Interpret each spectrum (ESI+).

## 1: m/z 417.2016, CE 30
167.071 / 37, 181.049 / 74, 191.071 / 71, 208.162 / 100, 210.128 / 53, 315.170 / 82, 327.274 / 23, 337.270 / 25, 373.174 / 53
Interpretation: Best ion formula, uncertain: C22H29N2O6+. This scan alone may not settle the call. (p = 0.74). Elutes at 13.0 min.
Fragment ions: 167.071 C9H11O3+; 181.049 C9H9O4+; 191.071 C11H11O3+; 210.128 C15H16N+; 315.170 C18H23N2O3+

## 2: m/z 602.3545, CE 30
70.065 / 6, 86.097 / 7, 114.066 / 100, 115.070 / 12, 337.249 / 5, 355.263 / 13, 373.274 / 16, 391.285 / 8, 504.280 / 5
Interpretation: Small ions: 114.066 C4H8N3O+, 86.097 C5H12N+, 70.065 C4H8N+. Tentative formulas, best first: C31H48N5O7+, score 0.26. Elutes at 13.0 min.

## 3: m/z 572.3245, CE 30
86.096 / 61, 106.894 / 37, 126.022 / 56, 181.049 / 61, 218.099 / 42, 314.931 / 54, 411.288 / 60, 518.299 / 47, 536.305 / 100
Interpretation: Best ion formula, uncertain: C29H50NO8S+. (p = 0.51). Elutes at 13.1 min.
Fragment ions: 86.096 C5H12N+; 126.022 C2H8NO3S+; 181.049 C9H9O4+; 536.305 C29H46NO6S+ (loss of 2 H2O)

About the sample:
Acquired on: Thermo Q Exactive Orbitrap
Sample: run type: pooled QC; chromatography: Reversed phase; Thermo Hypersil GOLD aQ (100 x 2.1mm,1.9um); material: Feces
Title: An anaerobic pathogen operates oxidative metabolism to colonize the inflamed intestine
